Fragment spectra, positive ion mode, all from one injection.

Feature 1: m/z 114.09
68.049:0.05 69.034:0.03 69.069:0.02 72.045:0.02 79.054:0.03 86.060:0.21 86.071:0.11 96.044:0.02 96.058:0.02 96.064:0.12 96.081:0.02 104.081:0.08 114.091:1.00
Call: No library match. Formula: undetermined. Low-mass fragments fit 96.081 C6H10N+, 86.071 C3H8N3+, 86.060 C4H8NO+, 72.045 C3H6NO+, 69.069 C5H9+, 69.034 C4H5O+, 68.049 C4H6N+. Eluted at 7.7 min.

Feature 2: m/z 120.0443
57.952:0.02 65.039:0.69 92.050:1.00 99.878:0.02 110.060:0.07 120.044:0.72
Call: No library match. Formula: undetermined. Low-mass fragments fit 92.050 C6H6N+, 65.039 C5H5+. Eluted at 7.6 min.

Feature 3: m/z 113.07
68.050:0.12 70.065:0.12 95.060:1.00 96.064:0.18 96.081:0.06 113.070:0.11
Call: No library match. Formula: undetermined. Low-mass fragments fit 95.060 C5H7N2+, 70.065 C4H8N+, 68.050 C4H6N+. Eluted at 7.6 min.

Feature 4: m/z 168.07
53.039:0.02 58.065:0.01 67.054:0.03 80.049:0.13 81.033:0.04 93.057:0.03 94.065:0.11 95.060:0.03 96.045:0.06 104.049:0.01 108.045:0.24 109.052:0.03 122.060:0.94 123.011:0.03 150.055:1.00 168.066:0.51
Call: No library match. Formula: undetermined. Low-mass fragments fit 94.065 C6H8N+. Eluted at 7.6 min.

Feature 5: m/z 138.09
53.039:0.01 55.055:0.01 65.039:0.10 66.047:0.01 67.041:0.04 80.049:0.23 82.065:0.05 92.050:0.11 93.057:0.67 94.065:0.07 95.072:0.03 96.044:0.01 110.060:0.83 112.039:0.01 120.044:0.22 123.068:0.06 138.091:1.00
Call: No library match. Formula: undetermined. Low-mass fragments fit 110.060 C6H8NO+, 94.065 C6H8N+, 92.050 C6H6N+, 82.065 C5H8N+, 80.049 C5H6N+, 65.039 C5H5+. Eluted at 7.6 min.

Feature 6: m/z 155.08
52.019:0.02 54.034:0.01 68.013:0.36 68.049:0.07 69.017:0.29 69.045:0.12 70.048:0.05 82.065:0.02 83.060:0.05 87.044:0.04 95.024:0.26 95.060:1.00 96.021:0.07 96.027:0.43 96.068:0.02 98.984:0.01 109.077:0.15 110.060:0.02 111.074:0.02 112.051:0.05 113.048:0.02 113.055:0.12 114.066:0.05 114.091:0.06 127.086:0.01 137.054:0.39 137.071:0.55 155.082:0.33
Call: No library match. Formula: undetermined. Low-mass fragments fit 137.071 C7H9N2O+, 114.066 C4H8N3O+, 95.060 C5H7N2+, 95.024 C4H3N2O+, 83.060 C4H7N2+, 69.045 C3H5N2+, 68.049 C4H6N+, 68.013 C3H2NO+. Eluted at 7.6 min.

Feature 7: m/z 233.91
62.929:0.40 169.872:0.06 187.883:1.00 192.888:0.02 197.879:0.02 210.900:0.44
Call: Reads as inorganic or metal-containing ion. Eluted at 7.7 min.

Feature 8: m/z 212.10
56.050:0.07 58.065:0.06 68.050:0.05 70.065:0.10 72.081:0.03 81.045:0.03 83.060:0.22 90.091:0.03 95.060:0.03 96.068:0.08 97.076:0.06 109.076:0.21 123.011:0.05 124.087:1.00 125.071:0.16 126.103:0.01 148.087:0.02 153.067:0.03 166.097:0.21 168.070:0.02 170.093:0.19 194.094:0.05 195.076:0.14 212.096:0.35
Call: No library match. Formula: undetermined. Low-mass fragments fit 170.093 C7H12N3O2+, 97.076 C5H9N2+, 83.060 C4H7N2+, 70.065 C4H8N+, 58.065 C3H8N+, 56.050 C3H6N+. Eluted at 7.6 min.

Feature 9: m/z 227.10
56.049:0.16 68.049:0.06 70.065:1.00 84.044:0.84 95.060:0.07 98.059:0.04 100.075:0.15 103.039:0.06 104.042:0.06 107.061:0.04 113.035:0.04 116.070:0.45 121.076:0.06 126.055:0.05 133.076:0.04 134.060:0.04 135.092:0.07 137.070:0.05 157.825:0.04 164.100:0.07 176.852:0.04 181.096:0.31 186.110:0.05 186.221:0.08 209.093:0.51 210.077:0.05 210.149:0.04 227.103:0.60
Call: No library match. Formula: undetermined. Low-mass fragments fit 116.070 C5H10NO2+, 103.039 C4H7O3+, 100.075 C5H10NO+, 84.044 C4H6NO+, 70.065 C4H8N+, 68.049 C4H6N+, 56.049 C3H6N+. Possible markers: 84.044 (glutamate or glutamine fragment), 70.065 (proline immonium). Eluted at 7.6 min.

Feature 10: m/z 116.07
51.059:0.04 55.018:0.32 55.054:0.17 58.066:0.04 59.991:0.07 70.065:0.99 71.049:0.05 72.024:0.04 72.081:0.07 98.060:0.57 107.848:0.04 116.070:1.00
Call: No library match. Formula: undetermined. Low-mass fragments fit 98.060 C5H8NO+, 72.081 C4H10N+, 71.049 C4H7O+, 70.065 C4H8N+, 55.054 C4H7+, 55.018 C3H3O+. Possible markers: 70.065 (proline immonium). Eluted at 7.7 min.

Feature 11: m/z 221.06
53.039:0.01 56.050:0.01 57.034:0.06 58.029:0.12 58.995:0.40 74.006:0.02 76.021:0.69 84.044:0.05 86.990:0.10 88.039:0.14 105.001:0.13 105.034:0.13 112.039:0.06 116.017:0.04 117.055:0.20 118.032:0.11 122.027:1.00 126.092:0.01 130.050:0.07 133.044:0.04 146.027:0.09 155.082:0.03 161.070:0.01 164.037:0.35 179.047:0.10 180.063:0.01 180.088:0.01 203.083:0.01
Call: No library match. Formula: undetermined. Low-mass fragments fit 130.050 C5H8NO3+, 117.055 C5H9O3+, 112.039 C5H6NO2+, 88.039 C3H6NO2+, 58.029 C2H4NO+, 57.034 C3H5O+. Eluted at 7.7 min.

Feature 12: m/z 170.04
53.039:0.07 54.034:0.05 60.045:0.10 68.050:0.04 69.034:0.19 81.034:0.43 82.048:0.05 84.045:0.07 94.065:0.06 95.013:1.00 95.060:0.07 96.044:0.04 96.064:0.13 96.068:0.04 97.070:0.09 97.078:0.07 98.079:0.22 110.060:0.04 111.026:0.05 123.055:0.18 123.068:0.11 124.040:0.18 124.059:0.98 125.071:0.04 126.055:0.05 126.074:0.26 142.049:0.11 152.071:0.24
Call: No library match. Formula: undetermined. Low-mass fragments fit 95.060 C5H7N2+, 95.013 C5H3O2+, 94.065 C6H8N+, 84.045 C4H6NO+, 81.034 C5H5O+, 69.034 C4H5O+, 54.034 C3H4N+, 53.039 C4H5+. Eluted at 7.6 min.

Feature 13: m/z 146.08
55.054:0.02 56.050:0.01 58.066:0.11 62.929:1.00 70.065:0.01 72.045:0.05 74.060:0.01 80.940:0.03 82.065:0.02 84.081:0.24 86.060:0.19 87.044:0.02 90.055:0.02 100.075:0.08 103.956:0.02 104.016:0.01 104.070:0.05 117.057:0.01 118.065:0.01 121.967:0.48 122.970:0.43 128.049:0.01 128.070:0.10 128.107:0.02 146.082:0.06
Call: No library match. Formula: undetermined. Low-mass fragments fit 104.070 C4H10NO2+, 100.075 C5H10NO+, 86.060 C4H8NO+, 84.081 C5H10N+. Possible markers: 84.081 (lysine or pipecolate immonium). Eluted at 7.7 min.

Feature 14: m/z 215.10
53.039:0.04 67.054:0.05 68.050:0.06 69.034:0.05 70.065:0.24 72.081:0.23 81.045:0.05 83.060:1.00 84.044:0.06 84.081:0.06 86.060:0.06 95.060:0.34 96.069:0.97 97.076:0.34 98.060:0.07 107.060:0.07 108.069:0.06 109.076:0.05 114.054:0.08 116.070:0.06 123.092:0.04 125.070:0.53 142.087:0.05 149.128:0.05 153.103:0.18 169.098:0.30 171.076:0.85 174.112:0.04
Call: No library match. Formula: undetermined. Low-mass fragments fit 86.060 C4H8NO+, 84.081 C5H10N+, 72.081 C4H10N+, 70.065 C4H8N+. Possible markers: 70.065 (proline immonium). Eluted at 7.6 min.

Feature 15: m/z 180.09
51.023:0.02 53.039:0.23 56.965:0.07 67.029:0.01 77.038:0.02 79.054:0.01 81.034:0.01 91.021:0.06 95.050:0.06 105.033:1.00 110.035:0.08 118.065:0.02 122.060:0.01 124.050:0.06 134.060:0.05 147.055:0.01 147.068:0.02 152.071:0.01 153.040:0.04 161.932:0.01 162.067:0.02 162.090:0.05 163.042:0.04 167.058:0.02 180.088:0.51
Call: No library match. Formula: undetermined. Eluted at 7.7 min.

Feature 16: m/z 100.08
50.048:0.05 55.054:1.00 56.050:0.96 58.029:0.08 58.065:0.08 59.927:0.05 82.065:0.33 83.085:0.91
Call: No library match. Formula: undetermined. Eluted at 7.7 min.

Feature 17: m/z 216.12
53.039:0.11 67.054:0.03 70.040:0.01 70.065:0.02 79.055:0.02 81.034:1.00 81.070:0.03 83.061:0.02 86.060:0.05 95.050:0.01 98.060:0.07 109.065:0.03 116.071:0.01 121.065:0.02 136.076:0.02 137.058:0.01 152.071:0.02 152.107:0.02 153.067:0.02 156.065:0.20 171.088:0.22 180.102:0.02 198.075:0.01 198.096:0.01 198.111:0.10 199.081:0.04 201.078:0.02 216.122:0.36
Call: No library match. Formula: undetermined. Low-mass fragments fit 171.088 C6H11N4O2+. Eluted at 7.6 min.

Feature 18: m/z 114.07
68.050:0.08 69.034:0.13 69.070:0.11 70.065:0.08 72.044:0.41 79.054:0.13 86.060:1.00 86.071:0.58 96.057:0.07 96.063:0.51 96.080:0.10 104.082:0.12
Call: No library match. Formula: undetermined. Eluted at 7.6 min.

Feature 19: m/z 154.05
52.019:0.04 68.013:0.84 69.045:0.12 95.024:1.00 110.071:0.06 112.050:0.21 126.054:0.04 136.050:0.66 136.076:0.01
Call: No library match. Formula: undetermined. Low-mass fragments fit 112.050 C4H6N3O+, 95.024 C4H3N2O+, 68.013 C3H2NO+. Eluted at 7.7 min.

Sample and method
Species: Homo sapiens
Instrument: Q Exactive
This injection: clinical group: resistant hypertension patients; extract: chloroform/methanol/water (1:3:1); smoking: ExSmoker; method: pHILIC, Q Exactive, positive mode MS/MS; material: urine
Project: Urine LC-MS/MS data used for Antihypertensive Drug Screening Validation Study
